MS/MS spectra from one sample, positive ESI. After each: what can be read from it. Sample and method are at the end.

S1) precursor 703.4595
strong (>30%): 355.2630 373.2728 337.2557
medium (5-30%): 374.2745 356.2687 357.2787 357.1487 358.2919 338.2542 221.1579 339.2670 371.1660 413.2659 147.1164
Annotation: Fragments with one fitting formula: 147.1164 C11H15+. Retention time: 5.4 min.

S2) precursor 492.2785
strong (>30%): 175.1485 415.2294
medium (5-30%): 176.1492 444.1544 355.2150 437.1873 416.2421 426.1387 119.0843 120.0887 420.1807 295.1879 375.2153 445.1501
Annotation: C23H42NO10+; most likely C23H38O10 as [M+NH4]+. No structure assigned. This scan alone may not settle the call. Estimated probability 0.86. Retention time: 5.4 min.
Peak assignments: 416.2421: C21H36O8+•; 415.2294: C21H35O8+ loss of C2H7NO2; 375.2153: C22H31O5+ loss of CH11NO5; 355.2150: C22H29NO3+•; 175.1485: C13H19+; 119.0843: C9H11+

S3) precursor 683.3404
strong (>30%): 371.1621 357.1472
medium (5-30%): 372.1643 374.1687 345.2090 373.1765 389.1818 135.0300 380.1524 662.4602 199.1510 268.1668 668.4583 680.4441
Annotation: Tentatively Natamycin, CC1CC=CC=CC=CC=CC(OC2OC(C)C(O)C(N)C2O)CC2OC(O)(CC(O)CC3OC3C=CC(=O)O1)CC(O)C2C(=O)O (C33H47NO13, [M+NH4]+). This scan alone may not settle the call. Estimated probability 0.55. Retention time: 5.4 min.
Peak assignments: 380.1524: C15H26NO10+; 374.1687: C16H26N2O8+•; 373.1765: C20H25N2O5+; 371.1621: C25H23O3+; 357.1472: C24H21O3+; 345.2090: C24H27NO+•; 268.1668: C15H24O4+•
Chance of each structure for C33H47NO13 [M+NH4]+: Natamycin, CC1CC=CC=CC=CC=CC(OC2OC(C)C(O)C(N)C2O)CC2OC(O)(CC(O)CC3OC3C=CC(=O)O1)CC(O)C2C(=O)O: 0.55; other: 0.45

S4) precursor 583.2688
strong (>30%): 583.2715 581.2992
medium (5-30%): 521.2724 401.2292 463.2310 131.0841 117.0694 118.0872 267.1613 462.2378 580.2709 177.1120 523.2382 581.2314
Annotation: Tentative composition C27H44NaO12+. This scan alone may not settle the call. Retention time: 5.5 min.

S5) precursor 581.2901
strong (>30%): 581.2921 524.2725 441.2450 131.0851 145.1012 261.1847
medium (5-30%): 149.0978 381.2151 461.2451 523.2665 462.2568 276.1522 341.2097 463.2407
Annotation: Tentative composition C28H46NaO11+. This scan alone may not settle the call. Retention time: 5.5 min.

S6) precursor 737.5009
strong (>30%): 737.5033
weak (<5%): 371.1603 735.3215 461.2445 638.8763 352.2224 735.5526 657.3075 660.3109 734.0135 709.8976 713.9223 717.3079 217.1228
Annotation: The ion is C36H74NaO13+. Another ion of the same compound would help confirm this. Retention time: 5.5 min.

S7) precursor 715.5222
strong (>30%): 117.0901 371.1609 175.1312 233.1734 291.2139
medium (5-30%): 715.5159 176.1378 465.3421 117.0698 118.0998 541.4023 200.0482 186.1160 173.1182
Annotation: The ion is C36H75O13+. This scan alone may not settle the call. Retention time: 5.5 min.

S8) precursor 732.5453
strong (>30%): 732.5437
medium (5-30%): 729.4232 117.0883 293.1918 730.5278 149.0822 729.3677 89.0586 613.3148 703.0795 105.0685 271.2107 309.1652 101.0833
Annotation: Tentative composition C36H78NO13+. This scan alone may not settle the call. Retention time: 5.5 min.

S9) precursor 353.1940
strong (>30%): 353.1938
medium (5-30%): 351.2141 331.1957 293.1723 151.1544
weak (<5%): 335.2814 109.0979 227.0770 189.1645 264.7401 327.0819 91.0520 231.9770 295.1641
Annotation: The ion is C17H30NaO6+. This scan alone may not settle the call. Retention time: 5.6 min.

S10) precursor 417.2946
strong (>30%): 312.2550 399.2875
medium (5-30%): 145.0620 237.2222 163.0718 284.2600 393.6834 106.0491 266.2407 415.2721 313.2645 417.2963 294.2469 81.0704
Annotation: Tentative composition C21H41N2O6+. This scan alone may not settle the call. Retention time: 5.6 min.

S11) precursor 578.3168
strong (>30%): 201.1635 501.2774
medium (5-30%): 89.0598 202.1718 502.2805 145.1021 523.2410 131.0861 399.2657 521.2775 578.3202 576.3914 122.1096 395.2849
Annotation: Tentative composition C27H48NO12+. Estimated probability 0.80. Retention time: 5.6 min.
Peak assignments: 578.3202: precursor; 202.1718: C15H22+•; 201.1635: C15H21+; 131.0861: C10H11+; 89.0598: C4H9O2+

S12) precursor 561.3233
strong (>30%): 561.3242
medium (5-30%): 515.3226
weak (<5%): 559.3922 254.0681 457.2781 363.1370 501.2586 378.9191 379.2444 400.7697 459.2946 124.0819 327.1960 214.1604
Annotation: The ion is C26H50NaO11+. This scan alone may not settle the call. Retention time: 5.7 min.

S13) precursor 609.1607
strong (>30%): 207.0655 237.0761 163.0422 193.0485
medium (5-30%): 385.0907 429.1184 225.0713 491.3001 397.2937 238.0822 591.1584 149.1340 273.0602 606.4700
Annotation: Tentative composition C31H29O13+. Estimated probability 0.53. Retention time: 5.7 min.
Peak assignments: 429.1184: C22H21O9+ loss of C9H8O4; 385.0907: C20H17O8+; 273.0602: C11H13O8+; 237.0761: C12H13O5+; 207.0655: C11H11O4+; 193.0485: C10H9O4+

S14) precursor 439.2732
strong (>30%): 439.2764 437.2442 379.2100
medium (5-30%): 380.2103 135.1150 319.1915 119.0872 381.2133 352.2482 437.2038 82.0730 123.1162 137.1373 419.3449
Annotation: Fragments with one fitting formula: 123.1162 C9H15+. Retention time: 5.7 min.

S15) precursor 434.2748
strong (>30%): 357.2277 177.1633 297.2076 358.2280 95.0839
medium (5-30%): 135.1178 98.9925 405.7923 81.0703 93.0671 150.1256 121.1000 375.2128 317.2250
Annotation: Tentative composition C21H40NO8+. Estimated probability 0.80. Retention time: 5.7 min.
Peak assignments: 357.2277: C19H33O6+ loss of C2H7NO2; 297.2076: C20H27NO+•; 177.1633: C13H21+; 121.1000: C9H13+; 81.0703: C6H9+

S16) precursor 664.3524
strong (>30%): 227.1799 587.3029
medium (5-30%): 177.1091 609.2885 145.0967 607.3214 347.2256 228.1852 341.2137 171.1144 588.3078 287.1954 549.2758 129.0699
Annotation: Tentative composition C31H54NO14+. Another ion of the same compound would help confirm this. Estimated probability 0.75. Retention time: 5.7 min.
Peak assignments: 607.3214: C28H49NO13+•; 587.3029: C29H47O12+ loss of C2H7NO2; 549.2758: C25H43NO12+•; 347.2256: C24H29NO+•; 341.2137: C25H27N+•; 227.1799: C17H23+; 129.0699: C10H9+

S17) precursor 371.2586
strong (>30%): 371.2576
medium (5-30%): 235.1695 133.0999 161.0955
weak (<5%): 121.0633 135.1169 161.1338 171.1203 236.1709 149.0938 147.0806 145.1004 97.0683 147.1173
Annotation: The ion is C24H35O3+. Retention time: 5.8 min.

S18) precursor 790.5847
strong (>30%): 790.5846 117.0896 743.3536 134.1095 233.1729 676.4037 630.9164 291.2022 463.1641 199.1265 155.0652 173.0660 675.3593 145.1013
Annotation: Tentative composition C39H84NO14+. Another ion of the same compound would help confirm this. Much of the strong signal is not assigned to this ion. Retention time: 5.8 min.

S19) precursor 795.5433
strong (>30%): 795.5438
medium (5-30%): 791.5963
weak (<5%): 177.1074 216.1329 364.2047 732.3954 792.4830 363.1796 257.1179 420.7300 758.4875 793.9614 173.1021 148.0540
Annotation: Tentative composition C39H80NaO14+. Another ion of the same compound would help confirm this. Retention time: 5.8 min.

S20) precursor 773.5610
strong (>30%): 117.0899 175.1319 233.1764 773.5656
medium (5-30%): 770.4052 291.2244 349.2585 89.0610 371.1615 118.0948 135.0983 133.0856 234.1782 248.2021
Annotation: Tentatively CC(O)COC(C)COC(C)COC(C)COC(C)COC(C)COC(C)COC(C)COC(C)COC(C)COC(C)COC(C)COC(C)CO (C39H80O14, [M+H]+). This scan alone may not settle the call. Estimated probability 0.66. Retention time: 5.8 min.
Peak assignments: 773.5656: precursor; 349.2585: C18H37O6+; 175.1319: C9H19O3+; 133.0856: C6H13O3+; 117.0899: C6H13O2+
Chance of each structure for C39H80O14 [M+H]+: CC(O)COC(C)COC(C)COC(C)COC(C)COC(C)COC(C)COC(C)COC(C)COC(C)COC(C)COC(C)COC(C)CO: 0.66; other: 0.34

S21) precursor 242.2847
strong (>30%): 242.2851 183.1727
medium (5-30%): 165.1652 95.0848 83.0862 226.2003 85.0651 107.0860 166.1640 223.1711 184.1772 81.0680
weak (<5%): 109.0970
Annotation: The ion is C16H36N+. This scan alone may not settle the call. Retention time: 5.8 min.

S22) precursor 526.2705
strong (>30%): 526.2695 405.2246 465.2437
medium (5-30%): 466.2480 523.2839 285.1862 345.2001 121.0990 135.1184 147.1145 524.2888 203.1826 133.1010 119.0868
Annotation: Precursor loses C2H4O2 to 466.2480. Fragments with one fitting formula: 133.1010 C10H13+. Retention time: 5.8 min.

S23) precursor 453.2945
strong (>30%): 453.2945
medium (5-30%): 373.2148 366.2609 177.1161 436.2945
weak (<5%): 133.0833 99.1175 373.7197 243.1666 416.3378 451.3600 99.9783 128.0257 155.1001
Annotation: Tentative composition C22H42N2NaO6+. Another ion of the same compound would help confirm this. Retention time: 5.8 min.

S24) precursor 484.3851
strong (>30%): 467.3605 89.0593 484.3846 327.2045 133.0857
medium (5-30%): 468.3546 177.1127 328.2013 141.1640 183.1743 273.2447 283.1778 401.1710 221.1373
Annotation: Tentative composition C24H54NO8+. This scan alone may not settle the call. Retention time: 5.9 min.

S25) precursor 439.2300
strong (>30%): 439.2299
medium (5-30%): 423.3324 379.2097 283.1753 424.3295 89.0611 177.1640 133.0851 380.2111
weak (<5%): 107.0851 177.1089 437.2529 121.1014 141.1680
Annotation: Tentative composition C21H36NaO8+. This scan alone may not settle the call. Retention time: 5.9 min.

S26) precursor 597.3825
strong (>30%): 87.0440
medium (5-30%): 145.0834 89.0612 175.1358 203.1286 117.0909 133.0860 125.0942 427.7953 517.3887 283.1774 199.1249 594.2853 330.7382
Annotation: Fragments with one fitting formula: 133.0860 C6H13O3+, 87.0440 C4H7O2+. Retention time: 5.9 min.

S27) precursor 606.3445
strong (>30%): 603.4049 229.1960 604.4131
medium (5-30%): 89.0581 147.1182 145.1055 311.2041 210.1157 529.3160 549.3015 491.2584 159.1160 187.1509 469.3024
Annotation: Tentative composition C29H52NO12+. This scan alone may not settle the call. Much of the strong signal is not assigned to this ion. Retention time: 5.9 min.

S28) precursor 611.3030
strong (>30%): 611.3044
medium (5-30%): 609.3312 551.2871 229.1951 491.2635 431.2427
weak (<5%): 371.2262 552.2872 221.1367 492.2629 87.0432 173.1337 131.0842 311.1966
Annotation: Tentative composition C29H48NaO12+. This scan alone may not settle the call. Estimated probability 0.81. Retention time: 6.0 min.
Peak assignments: 611.3044: precursor; 552.2872: C27H45NaO10+•; 551.2871: C29H43O10+ loss of H5NaO2; 371.2262: C16H35O9+; 311.1966: C19H28NaO2+; 229.1951: C17H25+; 221.1367: C10H21O5+; 87.0432: C4H7O2+

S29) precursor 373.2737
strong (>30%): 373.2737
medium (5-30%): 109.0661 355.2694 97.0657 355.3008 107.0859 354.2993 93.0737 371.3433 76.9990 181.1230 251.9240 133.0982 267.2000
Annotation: Tentative composition C24H37O3+. Retention time: 6.0 min.

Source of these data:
Organism or sample type: Homo sapiens
Mass spectrometer: maXis impact HD
Preparation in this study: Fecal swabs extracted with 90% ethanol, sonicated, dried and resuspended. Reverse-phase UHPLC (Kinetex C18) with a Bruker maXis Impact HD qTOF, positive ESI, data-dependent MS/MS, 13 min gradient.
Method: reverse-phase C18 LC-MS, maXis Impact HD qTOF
Material: stool (fecal swab)
Extract: 90% ethanol-water
Title: American Gut Phase 1 - Metabolomics
